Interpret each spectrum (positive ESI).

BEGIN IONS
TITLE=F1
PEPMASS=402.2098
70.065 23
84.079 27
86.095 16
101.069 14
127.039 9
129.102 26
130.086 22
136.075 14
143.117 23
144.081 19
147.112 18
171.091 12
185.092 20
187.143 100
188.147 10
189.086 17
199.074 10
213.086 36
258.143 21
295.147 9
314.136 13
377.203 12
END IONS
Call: Small ions: 147.112 C6H15N2O2+, 144.081 C10H10N+, 127.039 C6H7O3+, 70.065 C4H8N+. Often a marker: 70.065 (proline immonium); isomers are possible. RT = 2.1 min

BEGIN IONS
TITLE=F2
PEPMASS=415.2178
70.063 27
71.069 8
86.096 35 C5H12N+
116.070 14 C5H10NO2+
120.080 10 C8H10N+
127.087 12 C6H11N2O+
129.104 12
130.050 9 C5H8NO3+
136.059 8
143.081 8 C6H11N2O2+
155.081 10 C7H11N2O2+
167.081 8 C8H11N2O2+
183.148 15 C10H19N2O+
185.091 30 C8H13N2O3+
205.081 10 C7H13N2O5+
211.142 11
213.086 59 C9H13N2O4+
229.153 45 C11H21N2O3+
231.099 7
302.135 100
303.135 18
415.218 14 C18H31N4O7+ precursor
END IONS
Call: Likely formula C18H30N4O7 ([M+H]+, ion C18H31N4O7+). RT = 2.1 min.
Candidates for C18H30N4O7 [M+H]+, with the chance of each: CCC(C)C(N)C(=O)N1CCCC1C(=O)NC(CC(=O)O)C(=O)NC(C)C(=O)O (in silico), p=11% | CC(C)CC(N)C(=O)N1CCCC1C(=O)NC(CC(=O)O)C(=O)NC(C)C(=O)O (in silico), p=6% | not listed, p=83%

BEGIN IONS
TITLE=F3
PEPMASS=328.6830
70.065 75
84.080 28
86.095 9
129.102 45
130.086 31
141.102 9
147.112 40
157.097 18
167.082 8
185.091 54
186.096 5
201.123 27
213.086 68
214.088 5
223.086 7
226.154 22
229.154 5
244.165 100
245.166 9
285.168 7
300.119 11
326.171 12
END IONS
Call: Small ions: 86.095 C5H12N+, 84.080 C5H10N+, 70.065 C4H8N+. Often a marker: 84.080 (lysine or pipecolate immonium), 70.065 (proline immonium); isomers are possible. RT = 2.2 min

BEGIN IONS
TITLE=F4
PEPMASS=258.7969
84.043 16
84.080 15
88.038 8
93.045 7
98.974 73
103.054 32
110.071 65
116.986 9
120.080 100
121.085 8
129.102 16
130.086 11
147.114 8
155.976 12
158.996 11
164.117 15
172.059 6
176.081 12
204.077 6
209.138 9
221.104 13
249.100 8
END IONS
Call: Unassigned. RT = 2.2 min

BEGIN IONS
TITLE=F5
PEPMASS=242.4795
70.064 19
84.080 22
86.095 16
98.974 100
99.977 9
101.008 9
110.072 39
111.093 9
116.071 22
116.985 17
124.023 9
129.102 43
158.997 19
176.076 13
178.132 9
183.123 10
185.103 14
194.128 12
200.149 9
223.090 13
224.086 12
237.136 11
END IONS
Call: Unassigned. RT = 2.2 min

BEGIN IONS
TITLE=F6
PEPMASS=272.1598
70.064 65 C4H8N+
84.044 78 C4H6NO+
84.080 65 C5H10N+
85.083 6
86.096 13 C5H12N+
96.044 12 C5H6NO+
99.091 6 C5H11N2+
102.054 15 C4H8NO2+
113.071 8 C5H9N2O+
127.086 39 C6H11N2O+
129.102 100 C6H13N2O+
130.105 9
139.086 6 C7H11N2O+
141.066 27 C6H9N2O2+
144.079 7
145.072 6
155.081 23 C7H11N2O2+
169.062 6
179.128 17 C8H19O4+ (loss of C4H3N3)
226.154 23 C11H20N3O2+ (loss of CH2O2)
243.169 14
260.198 24
END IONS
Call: Tentative composition C12H22N3O4+. RT = 2.3 min

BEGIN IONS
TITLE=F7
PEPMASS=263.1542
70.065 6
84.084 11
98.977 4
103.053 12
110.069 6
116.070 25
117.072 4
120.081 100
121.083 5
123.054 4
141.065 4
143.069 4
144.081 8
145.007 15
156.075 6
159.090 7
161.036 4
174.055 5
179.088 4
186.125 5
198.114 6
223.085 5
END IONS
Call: Formula candidates: C18H19N2+ 0.72. The first would be C18H18N2 as [M+H]+. If C18H19N2+: peaks explained: 159.090 C10H11N2+, 144.081 C10H10N+, 120.081 C8H10N+, 103.053 C8H7+, 70.065 C4H8N+. RT = 2.3 min

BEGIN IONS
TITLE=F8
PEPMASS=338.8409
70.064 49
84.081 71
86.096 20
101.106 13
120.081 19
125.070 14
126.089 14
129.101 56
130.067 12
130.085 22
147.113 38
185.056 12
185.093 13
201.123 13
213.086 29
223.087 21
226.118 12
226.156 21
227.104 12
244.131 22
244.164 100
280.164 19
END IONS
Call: Small ions: 120.081 C8H10N+, 101.106 C5H13N2+, 86.096 C5H12N+, 84.081 C5H10N+, 70.064 C4H8N+. Often a marker: 120.081 (phenylalanine immonium), 86.096 (leucine or isoleucine immonium), 84.081 (lysine or pipecolate immonium); isomers are possible. RT = 2.3 min

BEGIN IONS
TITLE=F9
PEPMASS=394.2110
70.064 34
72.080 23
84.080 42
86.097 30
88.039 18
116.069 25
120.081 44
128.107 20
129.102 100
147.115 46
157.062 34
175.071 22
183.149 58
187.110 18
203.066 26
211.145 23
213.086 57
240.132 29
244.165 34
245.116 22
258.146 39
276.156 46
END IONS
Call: Small ions: 128.107 C7H14NO+, 120.081 C8H10N+, 116.069 C5H10NO2+, 88.039 C3H6NO2+, 86.097 C5H12N+, 84.080 C5H10N+, 72.080 C4H10N+. Often a marker: 120.081 (phenylalanine immonium), 86.097 (leucine or isoleucine immonium), 84.080 (lysine or pipecolate immonium); isomers are possible. RT = 2.3 min

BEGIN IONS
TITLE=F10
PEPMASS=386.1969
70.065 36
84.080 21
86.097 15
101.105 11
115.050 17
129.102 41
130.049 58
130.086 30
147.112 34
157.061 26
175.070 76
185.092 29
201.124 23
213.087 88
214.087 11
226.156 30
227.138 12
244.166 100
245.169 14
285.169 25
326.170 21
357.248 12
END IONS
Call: Small ions: 147.112 C6H15N2O2+, 130.086 C6H12NO2+, 130.049 C5H8NO3+, 129.102 C6H13N2O+, 86.097 C5H12N+, 84.080 C5H10N+, 70.065 C4H8N+. Often a marker: 86.097 (leucine or isoleucine immonium), 84.080 (lysine or pipecolate immonium), 70.065 (proline immonium); isomers are possible. RT = 2.3 min

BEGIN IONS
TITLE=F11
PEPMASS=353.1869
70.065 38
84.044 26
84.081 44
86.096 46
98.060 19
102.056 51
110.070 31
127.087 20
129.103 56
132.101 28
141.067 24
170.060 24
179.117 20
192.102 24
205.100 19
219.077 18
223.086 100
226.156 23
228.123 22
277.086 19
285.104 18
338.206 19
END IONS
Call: Small ions: 129.103 C6H13N2O+, 127.087 C6H11N2O+, 86.096 C5H12N+, 84.081 C5H10N+, 84.044 C4H6NO+, 70.065 C4H8N+. Often a marker: 86.096 (leucine or isoleucine immonium), 84.081 (lysine or pipecolate immonium), 84.044 (glutamate or glutamine fragment); isomers are possible. RT = 2.4 min

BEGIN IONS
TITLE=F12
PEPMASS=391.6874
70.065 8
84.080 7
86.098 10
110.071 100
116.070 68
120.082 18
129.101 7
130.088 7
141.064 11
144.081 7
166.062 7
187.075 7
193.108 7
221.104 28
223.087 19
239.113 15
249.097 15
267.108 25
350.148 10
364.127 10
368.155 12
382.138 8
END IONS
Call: Small ions: 144.081 C10H10N+, 116.070 C5H10NO2+, 84.080 C5H10N+, 70.065 C4H8N+. RT = 2.4 min

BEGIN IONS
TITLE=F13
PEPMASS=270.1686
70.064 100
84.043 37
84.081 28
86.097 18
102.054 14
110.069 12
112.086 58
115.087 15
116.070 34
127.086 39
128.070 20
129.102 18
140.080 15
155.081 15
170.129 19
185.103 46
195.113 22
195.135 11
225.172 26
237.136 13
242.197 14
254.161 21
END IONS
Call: Small ions: 116.070 C5H10NO2+, 102.054 C4H8NO2+, 84.081 C5H10N+, 84.043 C4H6NO+, 70.064 C4H8N+. Often a marker: 84.081 (lysine or pipecolate immonium), 84.043 (glutamate or glutamine fragment), 70.064 (proline immonium); isomers are possible. RT = 2.4 min

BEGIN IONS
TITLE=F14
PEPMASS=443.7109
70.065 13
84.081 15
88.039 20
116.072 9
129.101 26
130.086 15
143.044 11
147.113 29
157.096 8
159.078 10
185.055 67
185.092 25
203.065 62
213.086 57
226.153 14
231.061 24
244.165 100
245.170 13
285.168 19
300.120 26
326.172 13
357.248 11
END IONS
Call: Small ions: 143.044 C5H7N2O3+, 88.039 C3H6NO2+, 84.081 C5H10N+, 70.065 C4H8N+. Often a marker: 84.081 (lysine or pipecolate immonium); isomers are possible. RT = 2.4 min

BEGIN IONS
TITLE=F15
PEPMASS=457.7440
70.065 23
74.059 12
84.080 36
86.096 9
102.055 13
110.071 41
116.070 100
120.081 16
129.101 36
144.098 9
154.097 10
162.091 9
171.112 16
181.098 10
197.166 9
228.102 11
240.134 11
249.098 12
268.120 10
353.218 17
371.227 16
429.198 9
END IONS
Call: Small ions: 120.081 C8H10N+, 116.070 C5H10NO2+, 102.055 C4H8NO2+, 86.096 C5H12N+, 84.080 C5H10N+, 74.059 C3H8NO+, 70.065 C4H8N+. Often a marker: 120.081 (phenylalanine immonium), 84.080 (lysine or pipecolate immonium), 70.065 (proline immonium); isomers are possible. RT = 2.5 min

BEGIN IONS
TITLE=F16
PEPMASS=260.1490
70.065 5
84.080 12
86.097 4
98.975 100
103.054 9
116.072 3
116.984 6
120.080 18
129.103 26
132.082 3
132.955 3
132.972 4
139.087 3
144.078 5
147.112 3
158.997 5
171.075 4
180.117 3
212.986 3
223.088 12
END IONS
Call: Tentative composition C12H22NO5+. The call may need more than this one scan. Much of the strong signal is not assigned to this ion. RT = 2.5 min

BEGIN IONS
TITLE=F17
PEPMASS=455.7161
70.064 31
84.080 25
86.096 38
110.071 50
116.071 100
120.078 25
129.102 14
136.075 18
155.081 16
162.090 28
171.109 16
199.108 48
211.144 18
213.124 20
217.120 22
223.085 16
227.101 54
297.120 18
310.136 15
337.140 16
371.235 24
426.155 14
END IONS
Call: Small ions: 116.071 C5H10NO2+, 110.071 C5H8N3+, 86.096 C5H12N+, 84.080 C5H10N+, 70.064 C4H8N+. Often a marker: 110.071 (histidine immonium), 86.096 (leucine or isoleucine immonium), 84.080 (lysine or pipecolate immonium); isomers are possible. RT = 2.5 min

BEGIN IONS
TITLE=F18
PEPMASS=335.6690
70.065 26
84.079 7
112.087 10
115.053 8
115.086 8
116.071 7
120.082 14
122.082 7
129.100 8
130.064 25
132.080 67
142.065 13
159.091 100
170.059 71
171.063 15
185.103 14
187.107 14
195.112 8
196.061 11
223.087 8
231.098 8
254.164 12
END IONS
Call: Small ions: 132.080 C9H10N+, 130.064 C9H8N+, 116.071 C5H10NO2+, 115.086 C5H11N2O+, 84.079 C5H10N+, 70.065 C4H8N+. Often a marker: 130.064 (indole methylene), 70.065 (proline immonium); isomers are possible. RT = 2.5 min

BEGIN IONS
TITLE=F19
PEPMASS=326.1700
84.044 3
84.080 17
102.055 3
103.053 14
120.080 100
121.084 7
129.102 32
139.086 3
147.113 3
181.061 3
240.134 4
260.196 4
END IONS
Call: Small ions: 120.080 C8H10N+, 103.053 C8H7+, 84.080 C5H10N+. Often a marker: 120.080 (phenylalanine immonium), 84.080 (lysine or pipecolate immonium); isomers are possible. Formula candidates: C15H24N3O5+ 0.36. RT = 2.6 min

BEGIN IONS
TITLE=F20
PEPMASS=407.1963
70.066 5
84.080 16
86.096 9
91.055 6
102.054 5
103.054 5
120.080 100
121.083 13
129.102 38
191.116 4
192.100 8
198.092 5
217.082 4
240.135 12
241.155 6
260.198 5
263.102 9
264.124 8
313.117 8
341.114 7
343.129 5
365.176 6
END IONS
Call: Small ions: 120.080 C8H10N+, 103.054 C8H7+, 86.096 C5H12N+, 84.080 C5H10N+, 70.066 C4H8N+. Often a marker: 120.080 (phenylalanine immonium), 84.080 (lysine or pipecolate immonium); isomers are possible. RT = 2.6 min

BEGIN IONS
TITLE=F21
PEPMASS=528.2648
116.071 12 C5H10NO2+
120.079 3
157.097 23 C7H13N2O2+
185.092 25 C8H13N2O3+
201.125 5
213.086 38 C9H13N2O4+
214.091 6
223.088 4
228.134 4 C10H18N3O3+
229.154 8 C11H21N2O3+
282.107 10 C12H16N3O5+
300.118 100 C12H18N3O6+
301.121 14
302.125 3
326.173 5 C20H24NO3+
385.208 17
395.196 4
413.201 22 C18H29N4O7+
414.203 6
528.264 5 C23H38N5O9+ precursor
END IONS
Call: Likely formula C23H37N5O9 ([M+H]+, ion C23H38N5O9+). RT = 2.6 min

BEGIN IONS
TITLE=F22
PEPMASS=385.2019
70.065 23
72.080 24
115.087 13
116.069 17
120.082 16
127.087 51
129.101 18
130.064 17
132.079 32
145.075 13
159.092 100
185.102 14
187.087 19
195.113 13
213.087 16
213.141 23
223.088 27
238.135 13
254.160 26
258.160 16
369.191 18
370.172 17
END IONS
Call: Small ions: 145.075 C9H9N2+, 127.087 C6H11N2O+, 72.080 C4H10N+, 70.065 C4H8N+. Often a marker: 70.065 (proline immonium); isomers are possible. RT = 2.6 min

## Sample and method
Organism: Pseudomonas aeruginosa
Mass spectrometer: impact
Porcine gastric mucin % w/v: 1
Strain: PAO1
Setting: static 24-well plate, 37 C
Time: 72 h
Medium: ASMDM artificial sputum medium
Title: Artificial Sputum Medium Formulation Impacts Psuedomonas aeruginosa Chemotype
